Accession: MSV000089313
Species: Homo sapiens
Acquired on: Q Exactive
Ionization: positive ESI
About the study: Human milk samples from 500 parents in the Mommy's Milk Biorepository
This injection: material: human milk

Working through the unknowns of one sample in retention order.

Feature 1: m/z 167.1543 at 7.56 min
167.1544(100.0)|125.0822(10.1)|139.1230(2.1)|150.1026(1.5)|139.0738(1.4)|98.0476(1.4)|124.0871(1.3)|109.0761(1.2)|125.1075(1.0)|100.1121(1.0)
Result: Tentative composition C10H19N2+. Another ion of the same compound would help confirm this.

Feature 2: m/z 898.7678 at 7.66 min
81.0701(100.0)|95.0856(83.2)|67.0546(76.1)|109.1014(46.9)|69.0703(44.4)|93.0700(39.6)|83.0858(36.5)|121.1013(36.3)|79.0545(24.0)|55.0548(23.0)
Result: Low-mass fragments fit 121.1013 C9H13+, 109.1014 C8H13+, 95.0856 C7H11+, 93.0700 C7H9+, 83.0858 C6H11+, 81.0701 C6H9+, 79.0545 C6H7+, 69.0703 C5H9+, 67.0546 C5H7+, 55.0548 C4H7+.

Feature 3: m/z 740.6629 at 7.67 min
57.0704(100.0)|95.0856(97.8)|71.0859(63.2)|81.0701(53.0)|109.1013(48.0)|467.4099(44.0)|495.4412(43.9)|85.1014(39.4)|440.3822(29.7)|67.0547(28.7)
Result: Low-mass fragments fit 109.1013 C8H13+, 95.0856 C7H11+, 85.1014 C6H13+, 81.0701 C6H9+, 71.0859 C5H11+, 67.0547 C5H7+, 57.0704 C4H9+.

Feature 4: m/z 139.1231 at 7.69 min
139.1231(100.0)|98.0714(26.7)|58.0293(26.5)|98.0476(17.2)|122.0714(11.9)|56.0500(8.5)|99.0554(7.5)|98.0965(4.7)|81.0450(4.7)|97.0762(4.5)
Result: Tentative composition C8H15N2+. This spectrum alone may not be enough to confirm it.

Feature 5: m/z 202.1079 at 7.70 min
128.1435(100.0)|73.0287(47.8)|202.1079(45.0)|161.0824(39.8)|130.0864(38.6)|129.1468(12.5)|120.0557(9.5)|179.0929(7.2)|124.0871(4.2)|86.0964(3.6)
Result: Ion formula C9H16NO4+; adduct and structure open. This scan alone may not settle the call.

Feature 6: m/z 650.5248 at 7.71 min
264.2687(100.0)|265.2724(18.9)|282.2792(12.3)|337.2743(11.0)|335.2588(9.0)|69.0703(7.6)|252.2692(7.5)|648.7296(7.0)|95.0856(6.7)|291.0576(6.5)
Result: Low-mass fragments fit 95.0856 C7H11+, 69.0703 C5H9+.

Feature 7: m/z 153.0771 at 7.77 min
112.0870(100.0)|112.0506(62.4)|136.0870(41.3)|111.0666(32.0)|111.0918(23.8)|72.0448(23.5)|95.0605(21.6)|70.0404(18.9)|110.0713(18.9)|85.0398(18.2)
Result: Tentative composition C6H9N4O+.
Assigned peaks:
  m/z 72.0448 C3H6NO+
  m/z 85.0398 C3H5N2O+
  m/z 95.0605 C5H7N2+
  m/z 110.0713 C5H8N3+
  m/z 111.0666 C4H7N4+
  m/z 112.0506 C4H6N3O+

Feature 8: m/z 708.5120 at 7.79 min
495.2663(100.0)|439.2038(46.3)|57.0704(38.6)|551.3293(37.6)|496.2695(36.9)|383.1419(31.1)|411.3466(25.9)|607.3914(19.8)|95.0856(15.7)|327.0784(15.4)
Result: Formula candidates: C44H71NO4P+ 0.08. Low-mass fragments fit 95.0856 C7H11+, 57.0704 C4H9+.

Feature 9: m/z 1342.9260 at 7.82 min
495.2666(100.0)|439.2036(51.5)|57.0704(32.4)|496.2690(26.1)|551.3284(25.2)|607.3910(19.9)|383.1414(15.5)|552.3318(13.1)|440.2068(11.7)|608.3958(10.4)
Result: Likely Tris(2,4-di-tert-butylphenyl)phosphate, CC(C)(C)c1ccc(OP(=O)(Oc2ccc(C(C)(C)C)cc2C(C)(C)C)Oc2ccc(C(C)(C)C)cc2C(C)(C)C)c(C(C)(C)C)c1 (C42H63O4P, [2M+NH4]+). Another ion of the same compound would help confirm this.
Assigned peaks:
  m/z 57.0704 C4H9+
  m/z 383.1414 C22H24O4P+
  m/z 439.2036 C26H32O4P+
  m/z 495.2666 C30H40O4P+

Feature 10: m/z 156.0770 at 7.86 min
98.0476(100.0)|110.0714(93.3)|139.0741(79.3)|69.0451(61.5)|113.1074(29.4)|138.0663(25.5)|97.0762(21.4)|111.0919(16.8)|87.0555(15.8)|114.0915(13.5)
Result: Likely histidine, NC(Cc1c[nH]cn1)C(=O)O (C6H9N3O2, [M+H]+).
Assigned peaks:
  m/z 69.0451 C3H5N2+
  m/z 87.0555 C3H7N2O+
  m/z 97.0762 C5H9N2+
  m/z 110.0714 C5H8N3+ histidine immonium
  m/z 138.0663 C6H8N3O+
  m/z 139.0741 C6H9N3O+•
Chance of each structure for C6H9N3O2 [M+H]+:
  histidine, NC(Cc1c[nH]cn1)C(=O)O: 0.75
  other: 0.25

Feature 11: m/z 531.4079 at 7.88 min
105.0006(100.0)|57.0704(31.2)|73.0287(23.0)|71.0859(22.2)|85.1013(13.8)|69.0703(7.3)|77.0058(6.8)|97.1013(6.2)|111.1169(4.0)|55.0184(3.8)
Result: [M+H]+ of C30H58O5S; probably CCCCCCCCCCCCOC(=O)CCSCCC(=O)OCCCCCCC(O)CCCCC or a near isomer. Class: Carboxylic acids and derivatives.
Assigned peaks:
  m/z 57.0704 C4H9+
  m/z 69.0703 C5H9+
  m/z 71.0859 C5H11+
  m/z 73.0287 C3H5O2+
  m/z 77.0058 C2H5OS+
  m/z 85.1013 C6H13+
  m/z 97.1013 C7H13+
  m/z 105.0006 C3H5O2S+
Chance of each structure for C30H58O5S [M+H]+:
  Didodecyl 3,3'-sulphinylbispropionate, CCCCCCCCCCCCOC(=O)CC[S+]([O-])CCC(=O)OCCCCCCCCCCCC: 0.30
  CCCCCCCCCCCCOC(=O)CCSCCC(=O)OCCCCCCC(O)CCCCC: 0.05
  CCCCCCCCCCCCOC(=O)CCSCC(O)C(=O)OCCCCCCCCCCCC: 0.04
  CC(C)CCCCCCCCCOC(=O)CC[S+]([O-])CCC(=O)OCCCCCCCCCC(C)C (in silico): 0.03
  CCCCCCCCCCCCOC(=O)CCSCCC(=O)OCCCCCCCCCCCCO (in silico): 0.03
  other: 0.55

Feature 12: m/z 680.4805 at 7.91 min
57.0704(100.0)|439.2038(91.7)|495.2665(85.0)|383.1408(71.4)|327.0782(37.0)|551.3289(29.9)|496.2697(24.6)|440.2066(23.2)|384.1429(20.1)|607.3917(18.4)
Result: Likely formula C42H63O4P ([M+NH4]+, ion C42H67NO4P+).
Assigned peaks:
  m/z 57.0704 C4H9+
  m/z 327.0782 C18H16O4P+
  m/z 383.1408 C22H24O4P+
  m/z 439.2038 C26H32O4P+
  m/z 495.2665 C30H40O4P+
  m/z 551.3289 C34H48O4P+
  m/z 607.3917 C38H56O4P+
Chance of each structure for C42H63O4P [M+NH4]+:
  Tris(2,4-di-tert-butylphenyl)phosphate, CC(C)(C)c1ccc(OP(=O)(Oc2ccc(C(C)(C)C)cc2C(C)(C)C)Oc2ccc(C(C)(C)C)cc2C(C)(C)C)c(C(C)(C)C)c1: 0.30
  tris(3,5-ditert-butylphenyl) phosphate, CC(C)(C)c1cc(OP(=O)(Oc2cc(C(C)(C)C)cc(C(C)(C)C)c2)Oc2cc(C(C)(C)C)cc(C(C)(C)C)c2)cc(C(C)(C)C)c1: 0.06
  other: 0.64

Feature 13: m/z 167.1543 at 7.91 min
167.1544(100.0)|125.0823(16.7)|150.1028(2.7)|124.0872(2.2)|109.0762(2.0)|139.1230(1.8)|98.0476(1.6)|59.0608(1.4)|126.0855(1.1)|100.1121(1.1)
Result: Tentative composition C10H19N2+. Another ion of the same compound would help confirm this.

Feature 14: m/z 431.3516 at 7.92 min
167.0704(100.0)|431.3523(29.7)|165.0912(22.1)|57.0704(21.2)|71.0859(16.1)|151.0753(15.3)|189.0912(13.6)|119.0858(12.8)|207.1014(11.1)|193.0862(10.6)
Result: Tentative composition C28H47O3+.
Assigned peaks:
  m/z 57.0704 C4H9+
  m/z 71.0859 C5H11+
  m/z 119.0858 C9H11+
  m/z 151.0753 C9H11O2+
  m/z 165.0912 C10H13O2+
  m/z 167.0704 C9H11O3+
  m/z 189.0912 C12H13O2+
  m/z 193.0862 C11H13O3+
  m/z 207.1014 C12H15O3+
  m/z 431.3523 C28H47O3+ (precursor)
Chance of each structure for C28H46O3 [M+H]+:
  CC(=CCC1=C(O)C(C)=C(C)C(=O)C1=O)CCCC(C)CCCC(C)CCCC(C)C: 0.28
  CC1=C(C)C2=C(CCC(C)(CCCC(C)CCCC(C)CCCC(C)C)O2)C(=O)C1=O: 0.16
  COC1=C(CC=C(C)CCCC(C)CCCC(C)CCCC(C)C)C(=O)C(C)=CC1=O: 0.04
  other: 0.52

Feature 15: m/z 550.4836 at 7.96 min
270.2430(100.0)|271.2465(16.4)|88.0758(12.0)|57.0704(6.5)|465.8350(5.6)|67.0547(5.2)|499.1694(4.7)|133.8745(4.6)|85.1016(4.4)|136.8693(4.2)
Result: Formula candidates: C34H64NO4+ 0.85. If C34H64NO4+: peaks explained: 270.2430 C16H32NO2+, 88.0758 C4H10NO+, 85.1016 C6H13+, 67.0547 C5H7+, 57.0704 C4H9+.

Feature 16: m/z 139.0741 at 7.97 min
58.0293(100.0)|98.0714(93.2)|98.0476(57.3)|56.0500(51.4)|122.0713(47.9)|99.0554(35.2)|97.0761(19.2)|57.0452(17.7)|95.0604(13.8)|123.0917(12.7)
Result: Low-mass fragments fit 122.0713 C6H8N3+, 99.0554 C4H7N2O+, 98.0714 C4H8N3+, 97.0761 C5H9N2+, 95.0604 C5H7N2+.

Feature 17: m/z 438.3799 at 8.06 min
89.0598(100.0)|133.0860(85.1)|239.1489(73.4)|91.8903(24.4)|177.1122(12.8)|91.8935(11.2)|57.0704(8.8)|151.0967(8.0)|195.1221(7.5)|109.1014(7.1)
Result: Likely formula C23H48O6 ([M+NH4]+, ion C23H52NO6+).
Assigned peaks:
  m/z 57.0704 C4H9+
  m/z 109.1014 C8H13+
  m/z 151.0967 C6H15O4+
  m/z 195.1221 C8H19O5+
  m/z 239.1489 C10H23O6+
Chance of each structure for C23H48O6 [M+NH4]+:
  2-[2-[2-[2-(2-tridecoxyethoxy)ethoxy]ethoxy]ethoxy]ethanol, CCCCCCCCCCCCCOCCOCCOCCOCCOCCO: 0.13
  CCCCCCCCCCCC(C)OCCOCCOCCOCCOCCO (in silico): 0.08
  CCCCCCCC(CCCCC)OCCOCCOCCOCCOCCO: 0.03
  other: 0.76

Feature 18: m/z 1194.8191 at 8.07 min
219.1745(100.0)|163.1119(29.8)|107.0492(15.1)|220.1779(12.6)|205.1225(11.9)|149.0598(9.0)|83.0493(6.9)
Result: [M+NH4]+ of C73H108O12; a weak lead is Antioxidant 1010, CC(C)(C)c1cc(CCC(=O)OCC(COC(=O)CCc2cc(C(C)(C)C)c(O)c(C(C)(C)C)c2)(COC(=O)CCc2cc(C(C)(C)C)c(O)c(C(C)(C)C)c2)COC(=O)CCc2cc(C(C)(C)C)c(O)c(C(C)(C)C)c2)cc(C(C)(C)C)c1O or something close to it.
Assigned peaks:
  m/z 83.0493 C5H7O+
  m/z 107.0492 C7H7O+
  m/z 149.0598 C9H9O2+
  m/z 163.1119 C11H15O+
  m/z 205.1225 C13H17O2+
  m/z 219.1745 C15H23O+
Chance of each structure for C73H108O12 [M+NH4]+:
  Antioxidant 1010, CC(C)(C)c1cc(CCC(=O)OCC(COC(=O)CCc2cc(C(C)(C)C)c(O)c(C(C)(C)C)c2)(COC(=O)CCc2cc(C(C)(C)C)c(O)c(C(C)(C)C)c2)COC(=O)CCc2cc(C(C)(C)C)c(O)c(C(C)(C)C)c2)cc(C(C)(C)C)c1O: 0.46
  other: 0.54

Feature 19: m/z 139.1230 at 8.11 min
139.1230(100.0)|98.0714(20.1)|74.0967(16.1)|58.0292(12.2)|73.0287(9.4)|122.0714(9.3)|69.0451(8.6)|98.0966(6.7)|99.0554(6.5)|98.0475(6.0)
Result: Tentative composition C8H15N2+. This scan alone may not settle the call.

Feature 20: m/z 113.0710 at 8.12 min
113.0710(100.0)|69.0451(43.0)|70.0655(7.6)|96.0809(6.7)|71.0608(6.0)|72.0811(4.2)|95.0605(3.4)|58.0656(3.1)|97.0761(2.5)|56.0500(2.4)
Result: Likely formula C5H8N2O ([M+H]+, ion C5H9N2O+).
Assigned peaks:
  m/z 56.0500 C3H6N+
  m/z 58.0656 C3H8N+
  m/z 69.0451 C3H5N2+
  m/z 70.0655 C4H8N+
  m/z 71.0608 C3H7N2+
  m/z 95.0605 C5H7N2+
  m/z 113.0710 C5H9N2O+ (precursor)
Chance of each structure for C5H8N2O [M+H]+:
  OCCn1ccnc1: 0.28
  other: 0.72

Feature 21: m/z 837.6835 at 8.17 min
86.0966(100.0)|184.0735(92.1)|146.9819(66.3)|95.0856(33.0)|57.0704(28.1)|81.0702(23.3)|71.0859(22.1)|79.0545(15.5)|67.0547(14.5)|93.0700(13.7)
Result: Low-mass fragments fit 95.0856 C7H11+, 93.0700 C7H9+, 86.0966 C5H12N+, 81.0702 C6H9+, 79.0545 C6H7+, 71.0859 C5H11+, 67.0547 C5H7+, 57.0704 C4H9+.

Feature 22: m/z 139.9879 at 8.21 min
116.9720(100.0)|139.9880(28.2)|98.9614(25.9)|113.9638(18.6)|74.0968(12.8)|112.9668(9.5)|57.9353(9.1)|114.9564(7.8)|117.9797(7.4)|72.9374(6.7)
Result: Reads as inorganic or metal-containing ion.

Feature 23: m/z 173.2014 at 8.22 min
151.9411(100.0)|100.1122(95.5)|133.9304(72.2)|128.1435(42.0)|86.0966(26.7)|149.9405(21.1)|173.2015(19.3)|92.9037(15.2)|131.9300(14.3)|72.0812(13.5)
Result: Likely formula C10H24N2 ([M+H]+, ion C10H25N2+). Much of the strong signal is not assigned to this ion.

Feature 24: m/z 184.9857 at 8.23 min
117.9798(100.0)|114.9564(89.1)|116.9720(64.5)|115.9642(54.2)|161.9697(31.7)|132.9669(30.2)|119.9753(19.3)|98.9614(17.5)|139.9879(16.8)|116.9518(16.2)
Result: Reads as inorganic or metal-containing ion.

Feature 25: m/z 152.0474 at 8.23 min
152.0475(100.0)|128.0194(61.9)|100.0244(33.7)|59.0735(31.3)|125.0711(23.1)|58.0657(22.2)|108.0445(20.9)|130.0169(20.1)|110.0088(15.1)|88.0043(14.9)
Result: Tentative composition C6H11KNO+. Another ion of the same compound would help confirm this. Much of the strong signal is not assigned to this ion.

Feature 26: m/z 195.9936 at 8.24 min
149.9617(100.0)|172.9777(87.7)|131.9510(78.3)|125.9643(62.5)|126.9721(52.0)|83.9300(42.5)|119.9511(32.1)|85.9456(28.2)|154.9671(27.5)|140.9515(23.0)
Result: Reads as inorganic or metal-containing ion.

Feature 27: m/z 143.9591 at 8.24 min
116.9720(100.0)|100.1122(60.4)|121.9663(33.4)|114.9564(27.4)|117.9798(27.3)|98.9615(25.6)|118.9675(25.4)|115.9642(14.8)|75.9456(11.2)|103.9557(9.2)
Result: Reads as inorganic or metal-containing ion.

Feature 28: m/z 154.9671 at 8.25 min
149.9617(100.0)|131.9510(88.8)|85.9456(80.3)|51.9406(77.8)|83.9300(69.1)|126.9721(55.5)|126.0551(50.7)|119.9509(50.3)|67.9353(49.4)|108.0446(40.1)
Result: Reads as inorganic or metal-containing ion.

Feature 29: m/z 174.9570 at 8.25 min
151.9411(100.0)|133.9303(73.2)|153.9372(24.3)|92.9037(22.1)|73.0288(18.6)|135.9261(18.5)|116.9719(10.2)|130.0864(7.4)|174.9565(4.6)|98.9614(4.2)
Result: Reads as inorganic or metal-containing ion.

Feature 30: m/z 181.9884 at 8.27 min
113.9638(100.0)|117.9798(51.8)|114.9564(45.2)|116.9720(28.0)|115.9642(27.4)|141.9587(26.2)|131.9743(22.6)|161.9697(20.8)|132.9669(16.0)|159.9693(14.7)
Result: Reads as inorganic or metal-containing ion.

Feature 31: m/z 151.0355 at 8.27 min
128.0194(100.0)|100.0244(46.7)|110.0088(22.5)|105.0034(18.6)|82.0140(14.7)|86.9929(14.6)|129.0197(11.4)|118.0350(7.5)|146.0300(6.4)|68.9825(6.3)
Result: Likely magnesium adduct ion: MgC5H7N2O2+.

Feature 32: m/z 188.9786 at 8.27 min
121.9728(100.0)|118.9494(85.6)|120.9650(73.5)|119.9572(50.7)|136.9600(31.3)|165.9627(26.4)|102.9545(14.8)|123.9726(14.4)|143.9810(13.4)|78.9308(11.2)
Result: Reads as inorganic or metal-containing ion.

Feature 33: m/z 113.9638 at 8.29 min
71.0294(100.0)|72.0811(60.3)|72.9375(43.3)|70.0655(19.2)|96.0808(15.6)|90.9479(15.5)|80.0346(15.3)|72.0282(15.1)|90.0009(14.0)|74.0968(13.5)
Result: Unassigned.

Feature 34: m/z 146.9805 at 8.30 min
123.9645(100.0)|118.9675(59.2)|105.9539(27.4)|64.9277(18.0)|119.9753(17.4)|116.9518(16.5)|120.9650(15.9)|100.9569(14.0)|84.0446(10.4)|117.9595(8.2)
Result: Reads as inorganic or metal-containing ion.
